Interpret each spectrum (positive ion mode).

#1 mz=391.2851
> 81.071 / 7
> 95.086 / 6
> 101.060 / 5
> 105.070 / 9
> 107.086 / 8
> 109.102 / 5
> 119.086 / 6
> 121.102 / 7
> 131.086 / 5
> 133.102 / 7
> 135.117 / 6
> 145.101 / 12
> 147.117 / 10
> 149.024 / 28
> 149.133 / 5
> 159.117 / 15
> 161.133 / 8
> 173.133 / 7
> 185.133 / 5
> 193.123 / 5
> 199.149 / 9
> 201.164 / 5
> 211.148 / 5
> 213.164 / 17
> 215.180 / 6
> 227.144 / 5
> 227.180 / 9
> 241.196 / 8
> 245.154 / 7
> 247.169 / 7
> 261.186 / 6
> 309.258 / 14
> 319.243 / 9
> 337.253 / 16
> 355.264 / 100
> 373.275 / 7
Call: Likely 12-Ketolithocholic acid, CC(CCC(=O)O)C1CCC2C3CCC4CC(O)CCC4(C)C3CC(=O)C12C or a close isomer (C24H38O4, [M+H]+). Retention 15.9 min.
Candidates for C24H38O4 [M+H]+, with the chance of each: 0.28 12-Ketolithocholic acid, CC(CCC(=O)O)C1CCC2C3CCC4CC(O)CCC4(C)C3CC(=O)C12C | 0.12 3beta-Hydroxy-11-oxo-5beta-cholan-24-oic Acid, CC(CCC(=O)O)C1CCC2C3CCC4CC(O)CCC4(C)C3C(=O)CC12C | 0.06 3alpha,7beta-Dihydroxy-5beta-chol-22-en-24-oic Acid, CC(C=CC(=O)O)C1CCC2C3C(O)CC4CC(O)CCC4(C)C3CCC12C | 0.05 7beta-Hydroxy-12-oxo-5beta-cholan-24-oic Acid, CC(CCC(=O)O)C1CCC2C3C(O)CC4CCCCC4(C)C3CC(=O)C12C | 0.49 other
Peak formulas, by exact mass: 81.071 = C6H9+ | 95.086 = C7H11+ | 101.060 = C5H9O2+ | 105.070 = C8H9+ | 107.086 = C8H11+ | 109.102 = C8H13+ | 119.086 = C9H11+ | 121.102 = C9H13+ | 131.086 = C10H11+ | 133.102 = C10H13+ | 135.117 = C10H15+ | 145.101 = C11H13+ | 147.117 = C11H15+ | 149.024 = C8H5O3+ | 149.133 = C11H17+ | 159.117 = C12H15+ | 161.133 = C12H17+ | 173.133 = C13H17+ | 185.133 = C14H17+ | 193.123 = C12H17O2+ | 199.149 = C15H19+ | 201.164 = C15H21+ | 211.148 = C16H19+ | 213.164 = C16H21+ | 215.180 = C16H23+ | 227.180 = C17H23+ | 241.196 = C18H25+ | 245.154 = C16H21O2+ | 247.169 = C16H23O2+ | 261.186 = C17H25O2+ | 309.258 = C23H33+ (loss of CH6O4) | 319.243 = C24H31+ (loss of H8O4) | 337.253 = C24H33O+ (loss of 3 H2O) | 355.264 = C24H35O2+ (loss of 2 H2O) | 373.275 = C24H37O3+ (loss of H2O)

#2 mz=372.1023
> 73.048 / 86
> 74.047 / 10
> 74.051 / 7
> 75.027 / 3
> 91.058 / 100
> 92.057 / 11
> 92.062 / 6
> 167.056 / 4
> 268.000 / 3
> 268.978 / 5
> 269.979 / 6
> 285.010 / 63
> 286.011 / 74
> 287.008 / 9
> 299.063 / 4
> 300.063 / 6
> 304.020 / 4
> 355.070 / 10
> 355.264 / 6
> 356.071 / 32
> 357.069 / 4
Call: Reads as metal adduct ion. A better scan would help confirm this. Retention 16.0 min.

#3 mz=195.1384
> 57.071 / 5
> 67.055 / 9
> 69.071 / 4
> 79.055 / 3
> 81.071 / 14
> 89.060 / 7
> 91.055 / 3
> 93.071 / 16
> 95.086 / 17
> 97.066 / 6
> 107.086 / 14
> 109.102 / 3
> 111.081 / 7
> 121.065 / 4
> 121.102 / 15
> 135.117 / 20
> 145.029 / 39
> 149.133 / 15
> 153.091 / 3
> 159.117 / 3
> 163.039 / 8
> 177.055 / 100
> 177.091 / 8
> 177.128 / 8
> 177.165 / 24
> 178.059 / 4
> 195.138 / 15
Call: Composition C12H19O2+; not identified further. Much of the strong signal is not assigned to this ion. Retention 16.0 min.

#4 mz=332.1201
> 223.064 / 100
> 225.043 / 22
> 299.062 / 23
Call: Reads as siloxane background ion. Retention 16.0 min.

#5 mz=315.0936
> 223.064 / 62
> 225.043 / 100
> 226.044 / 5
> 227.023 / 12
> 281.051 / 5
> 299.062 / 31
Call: Reads as siloxane background ion. Retention 16.0 min.

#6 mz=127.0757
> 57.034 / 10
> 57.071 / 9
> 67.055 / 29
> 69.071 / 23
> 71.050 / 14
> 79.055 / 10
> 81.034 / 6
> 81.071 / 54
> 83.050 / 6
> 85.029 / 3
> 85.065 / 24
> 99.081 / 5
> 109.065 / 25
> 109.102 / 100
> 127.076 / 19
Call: Likely formula C7H10O2 ([M+H]+, ion C7H11O2+). Retention 16.0 min.
Peak formulas, by exact mass: 57.034 = C3H5O+ (loss of C4H6O) | 57.071 = C4H9+ (loss of C3H2O2) | 67.055 = C5H7+ (loss of C2H4O2) | 69.071 = C5H9+ (loss of C2H2O2) | 71.050 = C4H7O+ (loss of C3H4O) | 79.055 = C6H7+ (loss of CH4O2) | 81.034 = C5H5O+ (loss of C2H6O) | 81.071 = C6H9+ (loss of CH2O2) | 83.050 = C5H7O+ (loss of C2H4O) | 85.065 = C5H9O+ (loss of C2H2O) | 99.081 = C6H11O+ (loss of CO) | 109.065 = C7H9O+ (loss of H2O) | 127.076 = precursor

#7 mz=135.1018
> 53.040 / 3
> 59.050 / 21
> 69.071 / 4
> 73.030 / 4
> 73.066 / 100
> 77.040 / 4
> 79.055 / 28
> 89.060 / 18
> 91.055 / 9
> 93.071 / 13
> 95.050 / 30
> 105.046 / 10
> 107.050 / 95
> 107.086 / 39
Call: Likely 2-(2-Ethoxyethoxy)ethanol, CCOCCOCCO (C6H14O3, [M+H]+). Retention 16.0 min.

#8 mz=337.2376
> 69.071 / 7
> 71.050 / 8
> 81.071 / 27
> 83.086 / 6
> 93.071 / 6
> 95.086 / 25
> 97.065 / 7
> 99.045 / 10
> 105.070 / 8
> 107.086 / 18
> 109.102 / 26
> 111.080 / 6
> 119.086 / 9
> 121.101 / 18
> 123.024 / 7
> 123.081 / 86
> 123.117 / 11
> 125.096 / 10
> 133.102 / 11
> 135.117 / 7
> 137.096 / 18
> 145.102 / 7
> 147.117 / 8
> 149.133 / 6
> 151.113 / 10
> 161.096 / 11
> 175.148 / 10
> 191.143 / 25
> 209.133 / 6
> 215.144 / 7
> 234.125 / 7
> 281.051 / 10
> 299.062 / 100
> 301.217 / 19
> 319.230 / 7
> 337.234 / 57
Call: Likely formula C20H32O4 ([M+H]+, ion C20H33O4+). Retention 16.0 min.
Peak formulas, by exact mass: 69.071 = C5H9+ | 71.050 = C4H7O+ | 81.071 = C6H9+ | 83.086 = C6H11+ | 93.071 = C7H9+ | 95.086 = C7H11+ | 97.065 = C6H9O+ | 99.045 = C5H7O2+ | 105.070 = C8H9+ | 107.086 = C8H11+ | 109.102 = C8H13+ | 111.080 = C7H11O+ | 119.086 = C9H11+ | 121.101 = C9H13+ | 123.081 = C8H11O+ | 123.117 = C9H15+ | 125.096 = C8H13O+ | 133.102 = C10H13+ | 135.117 = C10H15+ | 137.096 = C9H13O+ | 145.102 = C11H13+ | 147.117 = C11H15+ | 149.133 = C11H17+ | 151.113 = C10H15O+ | 161.096 = C11H13O+ | 175.148 = C13H19+ | 191.143 = C13H19O+ | 301.217 = C20H29O2+ (loss of 2 H2O)

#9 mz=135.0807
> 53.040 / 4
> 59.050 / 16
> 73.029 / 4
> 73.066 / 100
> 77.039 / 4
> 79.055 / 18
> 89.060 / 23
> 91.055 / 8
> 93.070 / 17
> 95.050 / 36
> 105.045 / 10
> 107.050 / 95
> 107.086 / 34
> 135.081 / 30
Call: Composition C9H11O+; not identified further. Retention 16.1 min.
Peak formulas, by exact mass: 53.040 = C4H5+ (loss of C5H6O) | 59.050 = C3H7O+ (loss of C6H4) | 79.055 = C6H7+ (loss of C3H4O) | 91.055 = C7H7+ (loss of C2H4O) | 93.070 = C7H9+ (loss of C2H2O) | 95.050 = C6H7O+ (loss of C3H4) | 107.050 = C7H7O+ (loss of C2H4) | 107.086 = C8H11+ (loss of CO) | 135.081 = precursor

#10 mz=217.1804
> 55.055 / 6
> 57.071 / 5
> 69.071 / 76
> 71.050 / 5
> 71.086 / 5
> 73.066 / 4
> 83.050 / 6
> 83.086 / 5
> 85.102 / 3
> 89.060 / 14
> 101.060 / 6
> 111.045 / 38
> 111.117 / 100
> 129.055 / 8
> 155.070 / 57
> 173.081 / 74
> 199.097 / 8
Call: Likely formula C12H24O3 ([M+H]+, ion C12H25O3+). Retention 16.1 min.
Candidates for C12H24O3 [M+H]+, with the chance of each: 0.25 CC(C)C(=O)OCC(C)(C)C(O)C(C)C | 0.05 (1-hydroxy-2,2,4-trimethylpentan-3-yl) 2-methylpropanoate, CC(C)C(=O)OC(C(C)C)C(C)(C)CO | 0.03 3-hydroxy-2,4,4-trimethylpentyl 2-methylpropanoate, CC(C)C(=O)OCC(C)C(O)C(C)(C)C | 0.67 other
Peak formulas, by exact mass: 55.055 = C4H7+ | 57.071 = C4H9+ | 69.071 = C5H9+ | 71.050 = C4H7O+ | 71.086 = C5H11+ | 73.066 = C4H9O+ | 83.050 = C5H7O+ | 83.086 = C6H11+ | 101.060 = C5H9O2+ | 111.117 = C8H15+

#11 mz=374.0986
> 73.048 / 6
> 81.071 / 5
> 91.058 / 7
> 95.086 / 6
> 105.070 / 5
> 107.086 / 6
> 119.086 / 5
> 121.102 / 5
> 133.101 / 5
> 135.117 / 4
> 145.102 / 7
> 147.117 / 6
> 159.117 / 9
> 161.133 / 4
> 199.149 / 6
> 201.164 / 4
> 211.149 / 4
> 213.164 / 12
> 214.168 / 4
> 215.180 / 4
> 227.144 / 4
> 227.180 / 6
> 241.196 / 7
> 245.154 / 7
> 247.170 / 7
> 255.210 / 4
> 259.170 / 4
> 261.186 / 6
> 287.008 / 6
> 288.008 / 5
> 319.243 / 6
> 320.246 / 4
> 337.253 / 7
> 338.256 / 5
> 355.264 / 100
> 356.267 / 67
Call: Low-mass fragments fit 159.117 C12H15+, 147.117 C11H15+, 145.102 C11H13+, 133.101 C10H13+, 119.086 C9H11+, 107.086 C8H11+, 105.070 C8H9+, 95.086 C7H11+. Formula: undetermined. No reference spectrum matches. Retention 16.1 min.

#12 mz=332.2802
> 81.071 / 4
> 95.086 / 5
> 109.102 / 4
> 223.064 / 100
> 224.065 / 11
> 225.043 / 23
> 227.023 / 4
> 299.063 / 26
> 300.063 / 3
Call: Reads as siloxane background ion. Retention 16.1 min.

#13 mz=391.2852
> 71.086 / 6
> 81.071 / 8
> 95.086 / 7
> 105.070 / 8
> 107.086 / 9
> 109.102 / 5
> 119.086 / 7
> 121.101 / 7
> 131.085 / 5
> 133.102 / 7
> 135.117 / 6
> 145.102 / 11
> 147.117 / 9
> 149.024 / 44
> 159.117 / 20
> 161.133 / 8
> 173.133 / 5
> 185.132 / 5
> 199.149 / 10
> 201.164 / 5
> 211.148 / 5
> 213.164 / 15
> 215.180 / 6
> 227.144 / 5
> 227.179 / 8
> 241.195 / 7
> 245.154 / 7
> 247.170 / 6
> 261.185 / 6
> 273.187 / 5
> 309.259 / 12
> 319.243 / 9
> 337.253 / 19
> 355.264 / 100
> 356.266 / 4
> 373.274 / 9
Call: Likely 12-Ketolithocholic acid, CC(CCC(=O)O)C1CCC2C3CCC4CC(O)CCC4(C)C3CC(=O)C12C or a close isomer (C24H38O4, [M+H]+). Likely class: Steroids and steroid derivatives. Retention 16.2 min.
Candidates for C24H38O4 [M+H]+, with the chance of each: 0.28 12-Ketolithocholic acid, CC(CCC(=O)O)C1CCC2C3CCC4CC(O)CCC4(C)C3CC(=O)C12C | 0.12 3beta-Hydroxy-11-oxo-5beta-cholan-24-oic Acid, CC(CCC(=O)O)C1CCC2C3CCC4CC(O)CCC4(C)C3C(=O)CC12C | 0.06 3alpha,7beta-Dihydroxy-5beta-chol-22-en-24-oic Acid, CC(C=CC(=O)O)C1CCC2C3C(O)CC4CC(O)CCC4(C)C3CCC12C | 0.05 7beta-Hydroxy-12-oxo-5beta-cholan-24-oic Acid, CC(CCC(=O)O)C1CCC2C3C(O)CC4CCCCC4(C)C3CC(=O)C12C | 0.49 other
Peak formulas, by exact mass: 71.086 = C5H11+ | 81.071 = C6H9+ | 95.086 = C7H11+ | 105.070 = C8H9+ | 107.086 = C8H11+ | 109.102 = C8H13+ | 119.086 = C9H11+ | 121.101 = C9H13+ | 131.085 = C10H11+ | 133.102 = C10H13+ | 135.117 = C10H15+ | 145.102 = C11H13+ | 147.117 = C11H15+ | 149.024 = C8H5O3+ | 159.117 = C12H15+ | 161.133 = C12H17+ | 173.133 = C13H17+ | 199.149 = C15H19+ | 201.164 = C15H21+ | 211.148 = C16H19+ | 213.164 = C16H21+ | 215.180 = C16H23+ | 227.179 = C17H23+ | 241.195 = C18H25+ | 245.154 = C16H21O2+ | 247.170 = C16H23O2+ | 261.185 = C17H25O2+ | 273.187 = C18H25O2+ | 309.259 = C23H33+ (loss of CH6O4) | 319.243 = C24H31+ (loss of H8O4) | 337.253 = C24H33O+ (loss of 3 H2O) | 355.264 = C24H35O2+ (loss of 2 H2O) | 373.274 = C24H37O3+ (loss of H2O)

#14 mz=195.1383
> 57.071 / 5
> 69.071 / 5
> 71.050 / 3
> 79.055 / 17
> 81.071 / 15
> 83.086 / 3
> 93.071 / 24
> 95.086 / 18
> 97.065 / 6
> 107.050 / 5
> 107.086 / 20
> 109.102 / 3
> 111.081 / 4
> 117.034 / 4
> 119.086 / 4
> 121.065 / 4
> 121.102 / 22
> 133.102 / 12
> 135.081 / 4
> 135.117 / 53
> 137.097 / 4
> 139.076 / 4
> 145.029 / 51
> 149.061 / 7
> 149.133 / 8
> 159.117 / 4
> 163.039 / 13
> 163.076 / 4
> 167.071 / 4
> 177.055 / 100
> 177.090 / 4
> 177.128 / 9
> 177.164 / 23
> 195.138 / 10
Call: Composition C12H19O2+; not identified further. Retention 16.2 min.

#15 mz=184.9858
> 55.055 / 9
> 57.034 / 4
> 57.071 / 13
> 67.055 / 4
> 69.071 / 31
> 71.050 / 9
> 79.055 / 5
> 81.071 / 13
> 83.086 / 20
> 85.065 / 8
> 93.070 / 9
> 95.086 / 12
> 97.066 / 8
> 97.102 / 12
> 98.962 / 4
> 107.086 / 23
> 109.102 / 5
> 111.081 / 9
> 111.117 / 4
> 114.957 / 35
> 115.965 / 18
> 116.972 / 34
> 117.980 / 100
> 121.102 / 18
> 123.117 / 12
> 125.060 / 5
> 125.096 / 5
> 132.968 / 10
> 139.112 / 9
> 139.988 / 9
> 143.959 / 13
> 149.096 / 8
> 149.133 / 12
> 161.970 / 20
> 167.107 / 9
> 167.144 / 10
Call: Formula: undetermined. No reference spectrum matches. Retention 16.2 min.

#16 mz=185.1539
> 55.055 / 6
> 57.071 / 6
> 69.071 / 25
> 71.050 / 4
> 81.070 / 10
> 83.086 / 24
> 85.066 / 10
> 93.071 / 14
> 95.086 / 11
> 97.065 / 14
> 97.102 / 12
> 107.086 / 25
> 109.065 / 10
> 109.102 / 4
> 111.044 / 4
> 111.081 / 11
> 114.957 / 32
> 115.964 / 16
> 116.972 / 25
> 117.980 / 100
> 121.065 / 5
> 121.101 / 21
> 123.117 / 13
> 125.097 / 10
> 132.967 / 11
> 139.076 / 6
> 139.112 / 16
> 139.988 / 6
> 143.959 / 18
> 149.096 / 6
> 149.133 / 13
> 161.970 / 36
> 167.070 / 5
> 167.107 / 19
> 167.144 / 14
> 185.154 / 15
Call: Likely formula C11H20O2 ([M+H]+, ion C11H21O2+). Retention 16.3 min.

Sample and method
Organism or sample type: Mus musculus
Mass spectrometer: Q-Exactive
Study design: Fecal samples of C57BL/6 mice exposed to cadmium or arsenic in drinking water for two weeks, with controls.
Strain: C57BL/6
Medium: drinking water
Material: feces
Time: 2 weeks exposure
Method: nanoLC Q-Exactive positive DDA
Title: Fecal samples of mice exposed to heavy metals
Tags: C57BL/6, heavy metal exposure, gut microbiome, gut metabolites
